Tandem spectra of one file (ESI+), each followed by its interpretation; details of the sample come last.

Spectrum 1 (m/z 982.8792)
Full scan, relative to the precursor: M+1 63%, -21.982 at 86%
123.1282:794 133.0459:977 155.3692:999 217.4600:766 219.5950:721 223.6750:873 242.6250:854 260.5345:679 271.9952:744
Best ion formula, uncertain: C63H116NO6+. Much of the strong signal is not assigned to this ion. Eluted at 19.5 min. Collision energy 23.

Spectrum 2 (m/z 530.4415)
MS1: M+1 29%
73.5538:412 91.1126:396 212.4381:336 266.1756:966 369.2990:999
Fragments: 369.2990 C22H41O4+, 266.1756 C15H24NO3+. Best ion formula, uncertain: C30H60NO6+. (p = 0.87). Eluted at 19.6 min. Collision energy 23.

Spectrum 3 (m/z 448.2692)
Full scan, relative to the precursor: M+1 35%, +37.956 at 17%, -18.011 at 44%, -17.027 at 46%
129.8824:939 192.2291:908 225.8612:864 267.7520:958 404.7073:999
Best ion formula, uncertain: C25H38NO6+. Much of the strong signal is not assigned to this ion. Eluted at 19.6 min. Collision energy 23.

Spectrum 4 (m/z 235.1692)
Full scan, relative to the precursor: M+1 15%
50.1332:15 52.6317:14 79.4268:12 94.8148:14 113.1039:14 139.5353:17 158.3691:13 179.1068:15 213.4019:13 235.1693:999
Precursor loses C4H8 to 179.1068. Best ion formula, uncertain: C15H23O2+. A better scan would help confirm this. Eluted at 19.7 min. Collision energy 23.

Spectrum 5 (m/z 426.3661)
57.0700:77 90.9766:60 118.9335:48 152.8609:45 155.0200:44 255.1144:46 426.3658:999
The ion is C26H49O4+. What was isolated is the M+1 isotope of that ion. Eluted at 19.7 min. Collision energy 23.

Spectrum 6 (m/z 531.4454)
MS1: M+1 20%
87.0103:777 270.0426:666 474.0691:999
Best ion formula, uncertain: C30H60NO6+. What was isolated is the M+1 isotope of that ion. Eluted at 19.7 min. Collision energy 23.

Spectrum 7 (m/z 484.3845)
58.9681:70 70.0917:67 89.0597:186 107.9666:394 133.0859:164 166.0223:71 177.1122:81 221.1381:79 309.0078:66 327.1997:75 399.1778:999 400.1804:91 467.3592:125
C24H54NO8+; most likely C24H50O8 as [M+NH4]+. No structure assigned. The spectrum may be mixed. Eluted at 19.8 min. Collision energy 23.

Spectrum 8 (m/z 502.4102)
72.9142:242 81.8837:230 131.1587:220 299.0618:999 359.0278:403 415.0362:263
Likely siloxane background ion. A better scan would help confirm this. (p = 0.93) The spectrum may be mixed. Eluted at 19.8 min. Collision energy 23.

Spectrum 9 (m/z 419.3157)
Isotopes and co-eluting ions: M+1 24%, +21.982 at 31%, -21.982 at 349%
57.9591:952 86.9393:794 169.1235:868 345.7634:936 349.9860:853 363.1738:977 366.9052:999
Best ion formula, uncertain: C26H43O4+. A better scan would help confirm this. Eluted at 19.8 min. Collision energy 23.

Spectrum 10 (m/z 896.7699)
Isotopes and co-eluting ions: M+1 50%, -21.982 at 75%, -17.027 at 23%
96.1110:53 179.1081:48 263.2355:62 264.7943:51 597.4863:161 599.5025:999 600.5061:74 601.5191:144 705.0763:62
Best ion formula, uncertain: C55H103NNaO6+. This ion alone may not settle the call. (p = 0.85). Eluted at 19.9 min. Collision energy 23.

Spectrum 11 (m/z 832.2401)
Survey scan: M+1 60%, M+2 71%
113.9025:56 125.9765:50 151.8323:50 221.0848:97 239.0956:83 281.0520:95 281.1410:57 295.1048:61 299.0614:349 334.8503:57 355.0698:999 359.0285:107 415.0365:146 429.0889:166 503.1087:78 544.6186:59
Likely siloxane background ion. (p = 0.95). Eluted at 19.9 min. Collision energy 23.

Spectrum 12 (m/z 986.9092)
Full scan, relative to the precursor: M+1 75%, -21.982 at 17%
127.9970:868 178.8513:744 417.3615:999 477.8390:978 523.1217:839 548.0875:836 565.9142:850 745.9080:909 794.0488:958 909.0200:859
Best ion formula, uncertain: C63H120NO6+. A better scan would help confirm this. Much of the strong signal is not assigned to this ion. Eluted at 20.0 min. Collision energy 23.

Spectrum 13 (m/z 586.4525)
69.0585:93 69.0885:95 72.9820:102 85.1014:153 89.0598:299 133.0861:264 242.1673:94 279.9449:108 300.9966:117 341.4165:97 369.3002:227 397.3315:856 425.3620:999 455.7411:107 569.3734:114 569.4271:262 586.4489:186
Fragment formulas: 569.4271 C29H61O10+, 425.3620 C26H49O4+, 133.0861 C6H13O3+, 89.0598 C4H9O2+, 85.1014 C6H13+. Tentatively CCCCCCCCCCCOCCOCCOCCOCCOCCOCCOCCOCCOCCO or a related isomer (C29H60O10, [M+NH4]+). (p = 0.51) The spectrum may be mixed. Eluted at 20.1 min. Collision energy 23.
Candidates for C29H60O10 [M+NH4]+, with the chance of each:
- 47% CCCCCCCCCCCOCCOCCOCCOCCOCCOCCOCCOCCOCCO
- 53% other

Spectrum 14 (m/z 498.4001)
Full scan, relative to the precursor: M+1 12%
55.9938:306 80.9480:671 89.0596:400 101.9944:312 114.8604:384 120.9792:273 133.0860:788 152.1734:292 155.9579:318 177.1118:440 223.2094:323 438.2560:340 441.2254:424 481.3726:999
Precursor loses NH3 to 481.3726. The ion is C25H56NO8+. A better scan would help confirm this. Eluted at 20.2 min. Collision energy 23.

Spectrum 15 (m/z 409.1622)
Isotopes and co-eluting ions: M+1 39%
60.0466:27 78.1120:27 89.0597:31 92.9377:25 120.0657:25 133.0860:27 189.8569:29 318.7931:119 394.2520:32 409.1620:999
Best ion formula, uncertain: C22H26NaO6+. This ion alone may not settle the call. Eluted at 20.3 min. Collision energy 23.

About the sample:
Organism or sample type: Homo sapiens
Instrument: Thermo Orbitrap Exploris 240
Material: cultured fibroblast cells
Time: 24 hours post infection
Strain: HFF-hTERT fibroblasts
Treatment: mock infection
Sample: infection status: Uninfected; chromatography: Reversed phase; Phenomenex Kinetex C18 (100 x 2.1mm,2.6um)
Title: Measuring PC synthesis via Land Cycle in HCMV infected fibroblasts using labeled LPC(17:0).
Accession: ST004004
